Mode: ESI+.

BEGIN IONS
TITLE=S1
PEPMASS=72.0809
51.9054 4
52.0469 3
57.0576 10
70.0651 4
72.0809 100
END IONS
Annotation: The ion is C4H10N+. Retention time: 1208 s. CE 53.

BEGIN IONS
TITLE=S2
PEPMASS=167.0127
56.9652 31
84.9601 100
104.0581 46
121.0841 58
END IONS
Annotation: Reads as inorganic or metal-containing ion. A better scan would help confirm this. (p = 0.78). Retention time: 1211 s. CE 53.

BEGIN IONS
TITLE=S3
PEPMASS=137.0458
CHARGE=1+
55.0294 7 C2H3N2+ (C3H2N2O lost)
60.9017 2
73.9948 3
82.0400 5 C3H4N3+ (C2HNO lost)
90.0946 17
92.0012 3 C4N2O+•
92.0245 3 C4H2N3+ (CH3NO lost)
93.9935 2
94.0401 8 C4H4N3+ (HNCO lost)
96.0445 4
110.0353 16 C4H4N3O+ (HCN lost)
119.0351 13 C5H3N4+ (H2O lost)
137.0460 100 precursor
END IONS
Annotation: [M+H]+ of C5H4N4O, probably Hypoxanthine, Oc1ncnc2nc[nH]c12. Class: Imidazopyrimidines. (p = 0.82). Retention time: 1207 s. CE 53.
Candidates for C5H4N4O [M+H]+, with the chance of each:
- Hypoxanthine, Oc1ncnc2nc[nH]c12: 82%
- Allopurinol, Oc1ncnc2n[nH]cc12: 6%
- not listed: 12%

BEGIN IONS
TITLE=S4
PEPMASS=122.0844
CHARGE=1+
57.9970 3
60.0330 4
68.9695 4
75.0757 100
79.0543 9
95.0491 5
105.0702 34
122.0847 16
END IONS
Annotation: Formula: undetermined. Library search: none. Retention time: 1211 s. CE 53.

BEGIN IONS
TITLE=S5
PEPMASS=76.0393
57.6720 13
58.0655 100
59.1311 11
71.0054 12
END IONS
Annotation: The ion is C2H6NO2+. A better scan would help confirm this. Much of the strong signal is not assigned to this ion. Retention time: 1211 s. CE 53.

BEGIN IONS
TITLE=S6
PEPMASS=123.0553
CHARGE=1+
78.0338 5 C5H4N+ (CH3NO lost)
80.0496 33 C5H6N+ (HNCO lost)
95.0603 7 C5H7N2+ (CO lost)
95.9575 4
96.0443 12 C5H6NO+ (HCN lost)
105.0616 4
123.0554 100 precursor
END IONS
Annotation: [M+H]+ of C6H6N2O; probably Nicotinamide, NC(=O)c1cccnc1 or a near isomer. Class: Pyridines and derivatives. (p = 0.70). Retention time: 1204 s. CE 53.
Candidates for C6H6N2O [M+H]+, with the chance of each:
- Nicotinamide, NC(=O)c1cccnc1: 43%
- not listed: 57%

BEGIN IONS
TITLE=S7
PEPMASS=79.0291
52.0186 100 C3H2N+ (HCN lost)
53.6604 7
56.9819 8
70.0049 9
79.0290 12 precursor
END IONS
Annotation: Ion C4H3N2+, likely [M+H]+ of C4H2N2; structure open. (p = 0.83). Retention time: 1214 s. CE 53.
Candidates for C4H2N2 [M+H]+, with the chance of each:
- fumaronitrile, N#CC=CC#N: 16%
- not listed: 84%

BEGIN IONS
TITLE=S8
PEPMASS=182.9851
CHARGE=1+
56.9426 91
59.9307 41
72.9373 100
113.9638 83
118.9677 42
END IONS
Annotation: Reads as inorganic or metal-containing ion. (p = 0.80). Retention time: 1214 s. CE 53.

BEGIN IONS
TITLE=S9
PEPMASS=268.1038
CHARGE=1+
92.0026 6
101.0766 4
119.0352 12 C5H3N4+ (C5H11NO4 lost)
136.0620 100 C5H6N5+ protonated adenine
137.0473 5
268.1050 15 precursor
END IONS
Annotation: [M+H]+ of C10H13N5O4, probably Adenosine, Nc1ncnc2c1ncn2C1OC(CO)C(O)C1O. Class: Purine nucleosides. (p = 0.84). Retention time: 1211 s. CE 53.
Candidates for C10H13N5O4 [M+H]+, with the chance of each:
- Adenosine, Nc1ncnc2c1ncn2C1OC(CO)C(O)C1O: 84%
- not listed: 16%

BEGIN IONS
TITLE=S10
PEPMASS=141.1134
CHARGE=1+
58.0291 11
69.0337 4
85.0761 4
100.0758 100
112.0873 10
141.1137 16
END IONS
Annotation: The ion is C6H13N4+. Retention time: 1208 s. CE 53.

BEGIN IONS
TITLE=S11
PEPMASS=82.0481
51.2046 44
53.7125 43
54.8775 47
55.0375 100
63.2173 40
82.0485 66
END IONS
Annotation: The ion is C4H5N2+. What was isolated is the M+1 isotope of that ion. Retention time: 1204 s. CE 53.

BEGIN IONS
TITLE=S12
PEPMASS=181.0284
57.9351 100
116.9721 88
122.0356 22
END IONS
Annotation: Reads as inorganic or metal-containing ion. A better scan would help confirm this. (p = 0.78). Retention time: 1214 s. CE 53.

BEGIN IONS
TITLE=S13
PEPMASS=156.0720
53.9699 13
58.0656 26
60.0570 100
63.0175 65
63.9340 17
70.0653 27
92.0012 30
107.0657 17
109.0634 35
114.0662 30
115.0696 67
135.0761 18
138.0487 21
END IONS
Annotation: Formula: undetermined. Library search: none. Retention time: 1211 s. CE 53.

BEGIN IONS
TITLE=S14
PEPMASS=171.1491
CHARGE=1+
55.0545 38 C4H7+ (C5H12N2O lost)
70.0651 12 C4H8N+ (C5H11NO lost)
72.0445 100 C3H6NO+ (C6H13N lost)
83.0854 21 C6H11+ (C3H8N2O lost)
84.0444 46 C4H6NO+ (C5H13N lost)
88.0396 15
89.0709 48 C3H9N2O+ (C6H10 lost)
92.0008 16
130.0504 25
130.0868 20
130.1589 16
171.1495 62 precursor
END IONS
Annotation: Tentatively 3-Cyclohexyl-1,1-dimethylurea, CN(C)C(=O)NC1CCCCC1 (C9H18N2O, [M+H]+). (p = 0.61). Retention time: 1208 s. CE 53.
Candidates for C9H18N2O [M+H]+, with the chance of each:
- 3-Cyclohexyl-1,1-dimethylurea, CN(C)C(=O)NC1CCCCC1: 61%
- N,N,4,4,6-pentamethyl-5,6-dihydro-1,3-oxazin-2-amine, CC1CC(C)(C)N=C(N(C)C)O1: 10%
- not listed: 29%

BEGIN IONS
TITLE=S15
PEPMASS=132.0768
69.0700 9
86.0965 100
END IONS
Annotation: The ion is C4H10N3O2+. Much of the strong signal is not assigned to this ion. The spectrum may be mixed. Retention time: 1202 s. CE 53.

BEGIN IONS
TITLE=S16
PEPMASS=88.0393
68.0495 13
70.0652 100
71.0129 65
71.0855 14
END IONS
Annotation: The ion is C3H6NO2+. The spectrum may be mixed. Retention time: 1205 s. CE 53.

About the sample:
Instrument: Thermo Q Exactive Orbitrap
Run type: blank
Title: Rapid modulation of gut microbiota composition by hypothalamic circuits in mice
